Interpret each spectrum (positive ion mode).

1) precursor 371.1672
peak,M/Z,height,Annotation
1,67.052,37,
2,83.085,41,C6H11+
3,91.053,37,C7H7+
4,97.029,27,C5H5O2+
5,98.973,42,
6,100.000,44,
7,109.065,34,C7H9O+
8,109.100,24,C8H13+
9,121.063,33,C6H10NaO+
10,122.072,27,C8H10O+•
11,124.987,24,
12,133.100,100,C10H13+
13,135.114,38,
14,142.980,22,
15,161.070,40,
16,195.048,46,
17,203.138,26,
18,251.068,21,
-> Tentative composition C16H28NaO8+. A better scan would help confirm this. Elutes at 87 s.

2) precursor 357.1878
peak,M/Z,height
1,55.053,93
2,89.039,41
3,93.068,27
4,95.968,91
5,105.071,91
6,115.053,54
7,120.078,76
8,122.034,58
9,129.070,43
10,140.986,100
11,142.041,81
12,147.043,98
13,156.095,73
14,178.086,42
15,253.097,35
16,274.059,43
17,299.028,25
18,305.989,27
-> Fragments with one fitting formula: 129.070 C10H9+, 105.071 C8H9+, 89.039 C7H5+, 55.053 C4H7+. Elutes at 88 s.

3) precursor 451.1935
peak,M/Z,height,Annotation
1,43.017,40,C2H3O+
2,57.033,54,C3H5O+
3,57.069,63,C4H9+
4,59.013,52,C2H3O2+
5,81.069,33,C6H9+
6,102.054,35,
7,111.004,99,C3H4NaO3+
8,111.040,32,
9,130.068,53,
10,133.058,38,
11,133.100,52,C10H13+
12,181.100,51,C14H13+
13,184.062,52,
14,254.123,39,
15,255.041,51,
16,285.110,100,C15H18NaO4+
17,286.112,31,
18,320.184,50,
-> Tentative composition C21H32NaO9+. A better scan would help confirm this. Elutes at 90 s.

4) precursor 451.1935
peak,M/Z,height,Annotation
1,111.004,7,C3H4NaO3+
2,121.102,6,
3,157.099,8,
4,222.074,7,
5,259.096,14,
6,267.099,5,
7,277.107,7,C15H17O5+
8,285.109,6,C15H18NaO4+
9,289.059,6,
10,289.142,4,
11,303.064,5,
12,303.120,38,C15H20NaO5+
13,359.083,5,
14,373.163,26,
15,391.172,100,C19H28NaO7+ (loss of C2H4O2)
16,418.177,5,
17,433.125,6,
18,451.193,55,precursor
-> Tentative composition C21H32NaO9+. A better scan would help confirm this. Elutes at 92 s.

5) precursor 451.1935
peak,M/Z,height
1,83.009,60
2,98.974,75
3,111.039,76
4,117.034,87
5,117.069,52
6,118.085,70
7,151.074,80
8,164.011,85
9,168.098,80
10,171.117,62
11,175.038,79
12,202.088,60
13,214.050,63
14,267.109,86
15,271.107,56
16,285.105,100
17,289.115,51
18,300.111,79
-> Tentative composition C21H32NaO9+. A better scan would help confirm this. Elutes at 92 s.

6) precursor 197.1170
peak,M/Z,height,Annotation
1,43.053,28,C3H7+
2,51.939,27,
3,56.940,34,
4,59.047,20,
5,69.070,32,C5H9+
6,75.043,34,C3H7O2+
7,95.049,45,C6H7O+
8,105.068,21,
9,106.071,32,
10,107.084,100,C8H11+ (loss of C3H6O3)
11,109.100,16,C8H13+ (loss of C3H4O3)
12,111.079,16,C7H11O+ (loss of C4H6O2)
13,133.101,16,C10H13+ (loss of CH2O2 + H2O)
14,141.054,20,C7H9O3+ (loss of C4H8)
15,151.062,26,
16,155.038,8,
17,155.107,11,C9H15O2+ (loss of C2H2O)
18,179.106,35,C11H15O2+ (loss of H2O)
-> Likely formula C11H16O3 ([M+H]+, ion C11H17O3+). Elutes at 93 s.
Possible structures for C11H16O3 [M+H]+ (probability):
Loliolide, CC1(C)CC(O)CC2(C)OC(=O)C=C12 0.13
2,4,6,6-tetramethyl-7,7a-dihydro-1,3-benzodioxol-5-one, CC1=C2OC(C)OC2CC(C)(C)C1=O 0.03
not listed 0.84

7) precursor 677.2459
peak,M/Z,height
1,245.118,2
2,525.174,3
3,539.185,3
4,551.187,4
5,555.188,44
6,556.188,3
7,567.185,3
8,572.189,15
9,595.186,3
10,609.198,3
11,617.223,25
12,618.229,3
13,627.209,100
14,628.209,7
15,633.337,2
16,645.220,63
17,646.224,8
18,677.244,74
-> Precursor loses CH4O to 645.220, C2H4O2 to 617.223. Elutes at 94 s.

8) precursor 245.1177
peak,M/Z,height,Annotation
1,85.028,24,C4H5O2+
2,103.038,25,C4H7O3+
3,105.070,50,C8H9+
4,119.083,23,
5,133.099,41,
6,142.077,28,C11H10+•
7,143.086,48,C11H11+
8,145.100,40,C11H13+
9,156.091,93,
10,157.102,76,C12H13+ (loss of C3H4O3)
11,168.069,34,
12,171.117,96,C13H15+ (loss of C2H2O3)
13,173.131,19,C13H17+ (loss of C2O3)
14,175.113,32,
15,181.100,59,C14H13+ (loss of CH2O2 + H2O)
16,195.031,25,
17,227.105,100,C15H15O2+ (loss of H2O)
18,245.117,86,precursor
-> Likely formula C15H16O3 ([M+H]+, ion C15H17O3+). Elutes at 94 s.

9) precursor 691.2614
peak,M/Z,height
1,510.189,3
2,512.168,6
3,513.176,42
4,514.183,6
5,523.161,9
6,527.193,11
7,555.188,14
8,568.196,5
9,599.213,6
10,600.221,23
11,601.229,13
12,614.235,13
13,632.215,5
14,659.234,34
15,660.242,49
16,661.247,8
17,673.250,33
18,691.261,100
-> Formula candidates: C34H43O15+ (score 0.79, explains 97%); C35H39N4O11+ (score 0.10, explains 100%). If right, neutral C34H42O15, [M+H]+. Assuming C34H43O15+: main product ions: 673.250 C34H41O14+, 659.234 C33H39O14+, 601.229 C31H37O12+, 599.213 C31H35O12+, 555.188 C29H31O11+, 523.161 C21H31O15+. Precursor loses H2O to 673.250, CH4O to 659.234. Elutes at 95 s.

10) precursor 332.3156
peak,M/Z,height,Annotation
1,57.069,3,C4H9+
2,71.084,4,C5H11+
3,88.076,18,C4H10NO+
4,89.080,2,
5,95.084,2,
6,102.090,2,
7,133.100,2,
8,151.085,2,
9,157.099,4,
10,171.114,2,
11,270.279,66,C17H36NO+ (loss of C2H6O2)
12,271.283,2,
13,314.307,2,
14,315.308,2,
15,332.316,100,precursor
-> Likely formula C19H41NO3 ([M+H]+, ion C19H42NO3+). Class: Organonitrogen compounds. Elutes at 98 s.
Possible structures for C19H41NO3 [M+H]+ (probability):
CCCCCCCCCCCCCN(CCO)CCOCCO (in silico) 0.20
not listed 0.80

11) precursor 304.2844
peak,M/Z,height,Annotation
1,43.054,6,C3H7+
2,44.048,4,
3,56.049,27,C3H6N+
4,57.069,20,C4H9+
5,58.064,22,C3H8N+
6,60.044,4,
7,71.085,8,C5H11+
8,74.059,15,C3H8NO+
9,85.100,9,C6H13+
10,86.060,7,C4H8NO+
11,88.076,13,C4H10NO+
12,106.086,4,C4H12NO2+
13,118.086,10,C5H12NO2+
14,122.081,53,C4H12NO3+
15,242.248,3,
16,256.263,100,C16H34NO+ (loss of CH4O2)
17,286.274,8,C17H36NO2+ (loss of H2O)
18,304.284,98,precursor
-> [M+H]+ of C17H37NO3; a weak lead is N,N-bis(2-hydroxyethyl)tridecan-1-amine oxide, CCCCCCCCCCCCC[N+]([O-])(CCO)CCO or something close to it. Class: Organonitrogen compounds. Elutes at 99 s.
Possible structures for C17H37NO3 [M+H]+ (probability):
N,N-bis(2-hydroxyethyl)tridecan-1-amine oxide, CCCCCCCCCCCCC[N+]([O-])(CCO)CCO 0.54
not listed 0.46

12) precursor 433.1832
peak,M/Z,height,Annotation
1,197.093,4,C12H14NaO+
2,267.100,4,
3,285.110,10,C15H18NaO4+
4,285.145,2,
5,373.162,100,C19H26NaO6+ (loss of C2H4O2)
6,373.237,3,
7,373.263,3,
8,374.166,5,
9,433.183,38,precursor
-> Likely formula C21H30O8 ([M+Na]+, ion C21H30NaO8+). Elutes at 99 s.
Possible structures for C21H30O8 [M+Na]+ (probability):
C=C1C(=O)OC2C(O)C(C)C3C(OC(=O)C(C)C)CC(O)C3(C)C(OC(C)=O)C12 0.23
C=C1C(=O)OC2C(O)C(C)C3C(OC(=O)C(C)C)CC(OC(C)=O)C3(C)C(O)C12 0.04
not listed 0.73

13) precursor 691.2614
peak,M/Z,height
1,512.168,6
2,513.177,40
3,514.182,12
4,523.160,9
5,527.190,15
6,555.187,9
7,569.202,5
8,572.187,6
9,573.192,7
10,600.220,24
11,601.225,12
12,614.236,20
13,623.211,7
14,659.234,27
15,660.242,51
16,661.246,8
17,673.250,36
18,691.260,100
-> Formula candidates: C34H43O15+ (score 0.81, explains 96%); C35H39N4O11+ (score 0.11, explains 100%). If right, neutral C34H42O15, [M+H]+. Assuming C34H43O15+: fragments: 673.250 C34H41O14+, 659.234 C33H39O14+, 623.211 C33H35O12+, 601.225 C31H37O12+, 573.192 C29H33O12+, 569.202 C30H33O11+, 555.187 C29H31O11+, 527.190 C28H31O10+. Precursor loses H2O to 673.250, CH4O to 659.234. Elutes at 101 s.

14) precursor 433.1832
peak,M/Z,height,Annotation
1,83.011,7,C2H4NaO2+
2,97.101,4,C7H13+
3,111.041,8,C4H8NaO2+
4,118.087,7,
5,131.048,3,C9H7O+
6,142.077,4,
7,157.099,6,
8,179.083,5,
9,197.093,6,C12H14NaO+
10,239.105,4,C14H16NaO2+
11,267.096,7,
12,285.111,12,C15H18NaO4+
13,327.155,28,C18H24NaO4+
14,328.156,3,
15,373.161,57,C19H26NaO6+ (loss of C2H4O2)
16,387.135,6,
17,415.191,5,
18,433.183,100,precursor
-> Tentative composition C21H30NaO8+. Elutes at 102 s.

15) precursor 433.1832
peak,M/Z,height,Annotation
1,43.018,49,C2H3O+
2,75.062,14,
3,81.068,22,
4,91.053,27,C7H7+
5,107.085,16,C8H11+
6,116.033,20,
7,118.085,22,
8,130.063,23,
9,141.069,21,C11H9+
10,142.078,78,C11H10+•
11,145.100,28,C11H13+
12,157.101,100,C12H13+
13,180.069,12,
14,249.083,16,
15,253.096,14,
16,265.098,14,
17,272.107,29,
18,341.110,18,
-> Likely formula C21H30O8 ([M+Na]+, ion C21H30NaO8+). A better scan would help confirm this. Elutes at 102 s.
Possible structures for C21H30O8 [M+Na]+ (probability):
C=C1C(=O)OC2C(O)C(C)C3C(OC(=O)C(C)C)CC(O)C3(C)C(OC(C)=O)C12 0.16
C=C1C(=O)OC2C(O)C(C)C3C(OC(=O)C(C)C)CC(OC(C)=O)C3(C)C(O)C12 0.03
not listed 0.81

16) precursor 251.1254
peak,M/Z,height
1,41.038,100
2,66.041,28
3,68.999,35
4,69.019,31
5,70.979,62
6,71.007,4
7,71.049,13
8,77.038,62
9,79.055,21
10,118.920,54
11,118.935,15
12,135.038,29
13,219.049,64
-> Composition C12H20NaO4+; not identified further. A better scan would help confirm this. Some main peaks are unassigned, so the spectrum may be mixed. Elutes at 106 s.

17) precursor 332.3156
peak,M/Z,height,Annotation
1,41.038,15,C3H5+
2,43.054,32,C3H7+
3,45.032,7,C2H5O+
4,56.049,56,C3H6N+
5,57.069,34,C4H9+
6,60.044,22,C2H6NO+
7,68.049,7,C4H6N+
8,70.982,6,
9,71.085,10,C5H11+
10,74.059,14,C3H8NO+
11,88.075,100,C4H10NO+
12,98.014,7,
13,118.085,17,C5H12NO2+
14,141.021,5,
15,180.102,13,
16,227.156,7,
17,239.038,7,
18,284.296,10,
-> Likely formula C19H41NO3 ([M+H]+, ion C19H42NO3+). Class: Organonitrogen compounds. Elutes at 107 s.
Possible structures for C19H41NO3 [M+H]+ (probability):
CCCCCCCCCCCCCCC[N+]([O-])(CCO)CCO (in silico) 0.16
not listed 0.84

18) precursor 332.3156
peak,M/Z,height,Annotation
1,41.037,23,
2,43.054,70,C3H7+
3,54.034,16,C3H4N+
4,56.050,36,C3H6N+
5,57.070,100,C4H9+
6,58.073,16,
7,60.044,24,C2H6NO+
8,68.049,15,C4H6N+
9,69.069,15,C5H9+
10,74.059,40,C3H8NO+
11,88.075,85,C4H10NO+
12,90.056,19,C3H8NO2+
13,99.043,14,C5H7O2+
14,105.071,12,C8H9+
15,118.087,27,C5H12NO2+
16,141.050,14,
17,185.885,13,
18,203.997,11,
-> Likely formula C19H41NO3 ([M+H]+, ion C19H42NO3+). Elutes at 109 s.
Possible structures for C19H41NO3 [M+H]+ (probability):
CCCCCCCCCCCCCCC[N+]([O-])(CCO)CCO (in silico) 0.19
not listed 0.81

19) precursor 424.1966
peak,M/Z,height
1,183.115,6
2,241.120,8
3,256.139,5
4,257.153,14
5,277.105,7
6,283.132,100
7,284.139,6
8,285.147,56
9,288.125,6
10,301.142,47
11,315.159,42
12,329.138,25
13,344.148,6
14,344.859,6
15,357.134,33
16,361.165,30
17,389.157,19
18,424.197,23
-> Likely metal adduct ion. Elutes at 110 s.

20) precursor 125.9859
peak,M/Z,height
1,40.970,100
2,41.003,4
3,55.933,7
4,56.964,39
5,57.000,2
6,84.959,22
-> Likely inorganic or metal-containing ion. Elutes at 113 s.

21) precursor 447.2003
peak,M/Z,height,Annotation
1,83.011,10,
2,102.025,3,
3,111.005,5,
4,111.042,19,
5,157.101,5,C12H13+
6,179.083,31,
7,239.105,7,C16H15O2+
8,240.107,3,
9,249.087,12,
10,267.099,6,C17H15O3+
11,267.133,4,
12,299.122,5,
13,327.157,100,C20H23O4+
14,328.157,5,
15,355.152,7,C21H23O5+ (loss of C3H8O3)
16,387.177,34,C22H27O6+ (loss of C2H4O2)
17,403.145,7,
18,447.200,79,precursor
-> Tentative composition C24H31O8+. A better scan would help confirm this. Elutes at 116 s.

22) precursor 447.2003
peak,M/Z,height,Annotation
1,83.009,12,
2,111.004,3,
3,111.042,19,
4,147.115,3,
5,157.102,8,C12H13+
6,179.084,31,C14H11+
7,187.112,4,C13H15O+
8,206.236,3,
9,211.108,4,
10,249.008,4,
11,267.135,5,C18H19O2+
12,327.157,67,C20H23O4+
13,327.222,3,
14,355.150,5,
15,376.076,4,
16,387.180,10,C22H27O6+ (loss of C2H4O2)
17,429.236,3,
18,447.199,100,precursor
-> Tentative composition C24H31O8+. A better scan would help confirm this. Elutes at 117 s.

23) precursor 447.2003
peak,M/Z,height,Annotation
1,111.005,30,
2,111.041,100,
3,123.045,10,C7H7O2+
4,155.104,10,
5,157.100,64,C12H13+
6,179.084,47,C14H11+
7,211.110,21,C15H15O+
8,221.077,10,
9,223.108,11,
10,227.109,7,
11,239.091,28,C12H15O5+
12,249.087,18,
13,281.115,7,C18H17O3+
14,288.170,9,
15,327.159,14,C20H23O4+
16,369.165,7,
17,387.179,22,C22H27O6+ (loss of C2H4O2)
18,397.141,10,
-> Tentative composition C24H31O8+. A better scan would help confirm this. Elutes at 117 s.

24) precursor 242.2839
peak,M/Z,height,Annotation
1,41.037,21,
2,43.053,100,C3H7+
3,46.064,9,
4,55.017,9,
5,55.053,5,C4H7+
6,57.070,52,C4H9+
7,58.072,7,
8,92.056,6,
9,142.956,10,
10,169.100,9,
-> Composition C16H36N+; not identified further. Class: Organonitrogen compounds. A better scan would help confirm this. Elutes at 119 s.

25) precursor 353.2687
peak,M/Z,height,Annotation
1,67.053,8,C5H7+
2,81.070,9,C6H9+
3,95.085,11,C7H11+
4,107.085,5,C8H11+
5,109.101,11,C8H13+
6,121.101,7,C9H13+
7,123.117,10,C9H15+
8,135.116,10,C10H15+
9,137.131,6,C10H17+
10,147.115,4,
11,159.116,4,C12H15+
12,163.147,9,C12H19+
13,173.132,12,C13H17+
14,177.162,5,
15,243.210,37,C18H27+
16,261.221,100,C18H29O+ (loss of C3H8O3)
17,335.259,17,C21H35O3+ (loss of H2O)
18,353.269,55,precursor
-> A weak lead: MG 18:3, C21H36O4, [M+H]+. Elutes at 119 s.

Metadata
Organism or sample type: Thapsia garganica
Preparation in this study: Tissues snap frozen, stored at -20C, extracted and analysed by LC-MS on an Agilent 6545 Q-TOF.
Project: Thapsia Chemical Defense
Accession: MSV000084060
